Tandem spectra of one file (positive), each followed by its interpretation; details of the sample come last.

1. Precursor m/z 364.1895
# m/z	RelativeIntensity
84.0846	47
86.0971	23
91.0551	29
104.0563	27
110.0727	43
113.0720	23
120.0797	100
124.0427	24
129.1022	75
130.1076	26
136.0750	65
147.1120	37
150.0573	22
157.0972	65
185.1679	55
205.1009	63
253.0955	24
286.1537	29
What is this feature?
Small ions: 147.1120 C6H15N2O2+, 113.0720 C5H9N2O+, 91.0551 C7H7+, 86.0971 C5H12N+. Commonly read as 91.0551 (benzyl or tropylium), 86.0971 (leucine or isoleucine immonium), though other structures fit. Formula: undetermined. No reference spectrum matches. tR 4.5 min.

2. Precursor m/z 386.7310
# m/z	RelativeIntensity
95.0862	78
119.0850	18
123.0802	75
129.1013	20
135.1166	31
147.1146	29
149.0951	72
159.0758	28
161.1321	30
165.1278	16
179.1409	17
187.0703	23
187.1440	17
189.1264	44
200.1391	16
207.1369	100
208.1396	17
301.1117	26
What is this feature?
Small ions: 165.1278 C11H17O+, 161.1321 C12H17+, 159.0758 C6H11N2O3+, 135.1166 C10H15+, 119.0850 C9H11+, 95.0862 C7H11+. Formula: undetermined. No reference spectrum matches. tR 4.5 min.

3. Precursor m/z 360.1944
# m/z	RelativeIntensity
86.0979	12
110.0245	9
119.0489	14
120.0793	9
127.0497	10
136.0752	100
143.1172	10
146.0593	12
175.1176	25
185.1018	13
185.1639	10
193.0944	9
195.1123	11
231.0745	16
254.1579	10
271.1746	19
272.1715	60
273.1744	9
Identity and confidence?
Small ions: 127.0497 C5H7N2O2+, 110.0245 C5H4NO2+. Formula: undetermined. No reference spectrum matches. tR 4.6 min.

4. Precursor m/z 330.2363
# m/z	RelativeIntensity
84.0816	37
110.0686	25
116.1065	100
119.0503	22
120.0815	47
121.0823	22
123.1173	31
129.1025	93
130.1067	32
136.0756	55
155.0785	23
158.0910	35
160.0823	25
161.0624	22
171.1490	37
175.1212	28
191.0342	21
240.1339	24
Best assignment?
Small ions: 123.1173 C9H15+, 84.0816 C5H10N+. Commonly read as 84.0816 (lysine or pipecolate immonium), though other structures fit. Formula: undetermined. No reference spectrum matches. tR 4.6 min.

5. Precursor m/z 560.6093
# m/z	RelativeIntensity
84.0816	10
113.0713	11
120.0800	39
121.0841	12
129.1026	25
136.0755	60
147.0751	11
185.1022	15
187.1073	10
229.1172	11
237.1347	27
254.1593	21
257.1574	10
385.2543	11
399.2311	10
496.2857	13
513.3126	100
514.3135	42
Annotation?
Small ions: 147.0751 C5H11N2O3+, 113.0713 C5H9N2O+, 84.0816 C5H10N+. Formula: undetermined. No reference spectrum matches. tR 4.7 min.

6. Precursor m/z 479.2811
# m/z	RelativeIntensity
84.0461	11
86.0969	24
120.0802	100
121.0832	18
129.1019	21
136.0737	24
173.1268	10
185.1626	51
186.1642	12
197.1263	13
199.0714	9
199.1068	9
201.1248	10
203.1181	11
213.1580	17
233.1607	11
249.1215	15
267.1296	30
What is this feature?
Small ions: 86.0969 C5H12N+. Commonly read as 86.0969 (leucine or isoleucine immonium), though other structures fit. Formula: undetermined. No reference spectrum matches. tR 4.8 min.

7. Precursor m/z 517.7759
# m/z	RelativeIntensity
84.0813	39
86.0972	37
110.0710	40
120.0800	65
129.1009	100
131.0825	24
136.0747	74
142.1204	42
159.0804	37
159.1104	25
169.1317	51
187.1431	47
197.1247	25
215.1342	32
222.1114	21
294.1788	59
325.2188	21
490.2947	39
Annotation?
Small ions: 86.0972 C5H12N+, 84.0813 C5H10N+. Commonly read as 86.0972 (leucine or isoleucine immonium), 84.0813 (lysine or pipecolate immonium), though other structures fit. Formula: undetermined. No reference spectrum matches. tR 4.8 min.

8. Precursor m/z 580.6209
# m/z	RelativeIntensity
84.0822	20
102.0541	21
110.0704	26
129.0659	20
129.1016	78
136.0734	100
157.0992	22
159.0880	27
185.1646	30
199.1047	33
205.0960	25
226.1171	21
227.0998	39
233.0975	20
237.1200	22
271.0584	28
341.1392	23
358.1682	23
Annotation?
Small ions: 102.0541 C4H8NO2+. Formula: undetermined. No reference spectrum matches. tR 5.0 min.

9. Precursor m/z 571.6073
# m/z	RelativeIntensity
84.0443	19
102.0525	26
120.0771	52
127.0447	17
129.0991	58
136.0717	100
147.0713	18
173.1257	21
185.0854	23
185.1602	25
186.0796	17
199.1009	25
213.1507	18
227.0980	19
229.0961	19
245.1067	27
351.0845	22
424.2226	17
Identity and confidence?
Small ions: 84.0443 C4H6NO+. Commonly read as 84.0443 (glutamate or glutamine fragment), though other structures fit. Formula: undetermined. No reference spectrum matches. tR 5.0 min.

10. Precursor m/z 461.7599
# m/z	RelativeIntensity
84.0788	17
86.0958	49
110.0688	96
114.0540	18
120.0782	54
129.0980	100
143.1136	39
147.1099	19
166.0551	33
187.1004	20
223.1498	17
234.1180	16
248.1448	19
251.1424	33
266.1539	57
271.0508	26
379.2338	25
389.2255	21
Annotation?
Small ions: 86.0958 C5H12N+. Commonly read as 86.0958 (leucine or isoleucine immonium), though other structures fit. Formula: undetermined. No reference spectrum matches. tR 5.0 min.

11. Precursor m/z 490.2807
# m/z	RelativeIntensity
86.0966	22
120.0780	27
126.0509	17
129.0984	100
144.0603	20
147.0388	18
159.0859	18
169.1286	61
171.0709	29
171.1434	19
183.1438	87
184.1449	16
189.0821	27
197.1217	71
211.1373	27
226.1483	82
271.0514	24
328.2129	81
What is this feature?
Small ions: 86.0966 C5H12N+. Commonly read as 86.0966 (leucine or isoleucine immonium), though other structures fit. Formula: undetermined. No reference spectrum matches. tR 5.1 min.

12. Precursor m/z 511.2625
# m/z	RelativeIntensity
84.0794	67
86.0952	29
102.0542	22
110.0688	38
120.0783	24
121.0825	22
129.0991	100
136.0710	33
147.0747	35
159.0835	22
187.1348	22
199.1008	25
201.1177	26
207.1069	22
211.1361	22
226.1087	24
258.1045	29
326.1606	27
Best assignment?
Small ions: 102.0542 C4H8NO2+, 86.0952 C5H12N+, 84.0794 C5H10N+. Commonly read as 86.0952 (leucine or isoleucine immonium), 84.0794 (lysine or pipecolate immonium), though other structures fit. Formula: undetermined. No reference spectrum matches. tR 5.1 min.

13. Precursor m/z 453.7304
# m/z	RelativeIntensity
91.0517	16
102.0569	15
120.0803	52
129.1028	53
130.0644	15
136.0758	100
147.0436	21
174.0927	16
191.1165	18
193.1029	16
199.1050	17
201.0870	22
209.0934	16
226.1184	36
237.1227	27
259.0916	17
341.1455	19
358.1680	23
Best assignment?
Small ions: 130.0644 C9H8N+. Commonly read as 130.0644 (indole methylene), though other structures fit. Formula: undetermined. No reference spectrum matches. tR 5.1 min.

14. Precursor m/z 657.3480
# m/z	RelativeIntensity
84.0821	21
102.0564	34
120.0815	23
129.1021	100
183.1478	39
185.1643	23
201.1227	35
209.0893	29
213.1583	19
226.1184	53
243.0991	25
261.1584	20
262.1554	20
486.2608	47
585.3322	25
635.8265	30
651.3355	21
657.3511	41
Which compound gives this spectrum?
Formula: undetermined. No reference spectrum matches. tR 5.2 min.

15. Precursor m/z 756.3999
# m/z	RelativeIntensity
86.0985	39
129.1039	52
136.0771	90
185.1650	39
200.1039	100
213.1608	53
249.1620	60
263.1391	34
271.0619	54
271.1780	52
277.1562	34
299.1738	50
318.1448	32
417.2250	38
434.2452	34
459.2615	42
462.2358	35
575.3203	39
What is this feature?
Formula: undetermined. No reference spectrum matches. tR 5.2 min.

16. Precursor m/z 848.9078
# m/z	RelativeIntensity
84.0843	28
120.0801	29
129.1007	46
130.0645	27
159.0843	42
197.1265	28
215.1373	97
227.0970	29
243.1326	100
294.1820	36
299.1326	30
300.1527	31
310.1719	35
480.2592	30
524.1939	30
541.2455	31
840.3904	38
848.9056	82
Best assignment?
Small ions: 130.0645 C9H8N+. Commonly read as 130.0645 (indole methylene), though other structures fit. Formula: undetermined. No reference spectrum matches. tR 5.3 min.

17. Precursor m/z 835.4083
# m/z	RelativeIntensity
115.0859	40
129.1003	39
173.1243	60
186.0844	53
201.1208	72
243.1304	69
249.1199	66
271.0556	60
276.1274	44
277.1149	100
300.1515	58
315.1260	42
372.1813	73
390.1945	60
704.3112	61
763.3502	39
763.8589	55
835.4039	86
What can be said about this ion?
Small ions: 115.0859 C5H11N2O+. Formula: undetermined. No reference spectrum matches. tR 5.3 min.

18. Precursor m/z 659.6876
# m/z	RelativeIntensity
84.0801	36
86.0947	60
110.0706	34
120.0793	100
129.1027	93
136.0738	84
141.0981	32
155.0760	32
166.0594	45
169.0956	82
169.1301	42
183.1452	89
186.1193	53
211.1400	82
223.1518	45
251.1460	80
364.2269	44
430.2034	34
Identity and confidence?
Small ions: 84.0801 C5H10N+. Commonly read as 84.0801 (lysine or pipecolate immonium), though other structures fit. Formula: undetermined. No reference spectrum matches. tR 5.4 min.

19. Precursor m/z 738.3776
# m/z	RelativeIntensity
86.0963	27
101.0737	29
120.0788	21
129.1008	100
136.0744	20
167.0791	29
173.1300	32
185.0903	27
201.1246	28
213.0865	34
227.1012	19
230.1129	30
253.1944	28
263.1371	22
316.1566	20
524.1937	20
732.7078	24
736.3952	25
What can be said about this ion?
Ion formula probably C37H52N7O9+. This spectrum alone may not be enough to confirm it. tR 5.7 min.
Assigned peaks: 524.1937 = C28H30NO9+; 253.1944 = C19H25+; 227.1012 = C10H15N2O4+; 201.1246 = C12H15N3+•; 86.0963 = C5H12N+

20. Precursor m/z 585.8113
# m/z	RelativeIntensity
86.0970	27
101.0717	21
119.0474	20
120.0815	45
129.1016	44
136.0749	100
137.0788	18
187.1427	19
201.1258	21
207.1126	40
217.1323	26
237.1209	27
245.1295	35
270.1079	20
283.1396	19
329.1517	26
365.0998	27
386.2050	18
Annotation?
Small ions: 101.0717 C4H9N2O+, 86.0970 C5H12N+. Commonly read as 86.0970 (leucine or isoleucine immonium), though other structures fit. Formula: undetermined. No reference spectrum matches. tR 5.9 min.

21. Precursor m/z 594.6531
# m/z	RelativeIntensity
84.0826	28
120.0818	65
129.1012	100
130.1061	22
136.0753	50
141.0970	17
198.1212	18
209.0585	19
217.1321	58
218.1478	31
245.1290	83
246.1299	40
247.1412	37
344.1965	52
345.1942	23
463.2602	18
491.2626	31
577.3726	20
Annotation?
Formula: undetermined. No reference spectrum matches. tR 6.0 min.

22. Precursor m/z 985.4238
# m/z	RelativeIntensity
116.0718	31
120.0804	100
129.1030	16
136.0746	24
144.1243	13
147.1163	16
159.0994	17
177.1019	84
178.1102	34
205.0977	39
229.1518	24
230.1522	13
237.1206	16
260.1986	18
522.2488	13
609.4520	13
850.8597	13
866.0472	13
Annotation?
Small ions: 147.1163 C11H15+. Formula: undetermined. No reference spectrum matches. tR 6.9 min.

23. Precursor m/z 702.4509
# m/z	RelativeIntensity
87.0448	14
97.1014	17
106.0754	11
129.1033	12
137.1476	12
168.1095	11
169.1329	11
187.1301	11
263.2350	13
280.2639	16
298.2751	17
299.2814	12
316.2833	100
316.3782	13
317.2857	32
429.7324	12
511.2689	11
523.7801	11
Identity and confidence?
Small ions: 97.1014 C7H13+, 87.0448 C4H7O2+. Formula: undetermined. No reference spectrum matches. tR 7.7 min.

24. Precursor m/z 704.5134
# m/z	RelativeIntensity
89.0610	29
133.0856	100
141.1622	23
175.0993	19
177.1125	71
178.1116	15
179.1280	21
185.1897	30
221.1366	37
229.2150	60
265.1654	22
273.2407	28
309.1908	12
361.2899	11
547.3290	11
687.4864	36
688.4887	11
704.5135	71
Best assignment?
Tentatively CCCCCCCCCCOCCOCCOCCOCCOCCOCCOCCOCCOCCOCCOCCOCCO or a related isomer (C34H70O13, [M+NH4]+). Likely class: Organooxygen compounds. tR 8.8 min.
Assigned peaks: 704.5135 = C34H74NO13+ (precursor); 687.4864 = C34H71O13+; 547.3290 = C24H51O13+; 361.2899 = C27H37+; 309.1908 = C14H29O7+; 273.2407 = C16H33O3+; 265.1654 = C12H25O6+; 229.2150 = C14H29O2+; 221.1366 = C10H21O5+; 185.1897 = C12H25O+; 179.1280 = C8H19O4+; 177.1125 = C8H17O4+; 175.0993 = C11H13NO+•; 133.0856 = C6H13O3+
Candidates for C34H70O13 [M+NH4]+, with the chance of each: 50% CCCCCCCCCCOCCOCCOCCOCCOCCOCCOCCOCCOCCOCCOCCOCCO; 50% something else

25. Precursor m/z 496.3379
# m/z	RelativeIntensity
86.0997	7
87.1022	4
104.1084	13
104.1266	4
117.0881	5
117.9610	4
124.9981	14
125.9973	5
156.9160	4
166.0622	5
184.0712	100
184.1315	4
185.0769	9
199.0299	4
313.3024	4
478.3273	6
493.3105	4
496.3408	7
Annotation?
Ion formula C24H51NO7P+; adduct and structure open. tR 8.8 min.

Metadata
Source: Solanum tuberosum
Instrument: maXis Impact
Strain: All Red
Treatment: Baked
Method: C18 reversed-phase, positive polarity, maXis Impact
Flesh color: Red
Material: potato tuber
Data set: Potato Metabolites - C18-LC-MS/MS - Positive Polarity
Tags: Potato metabolites
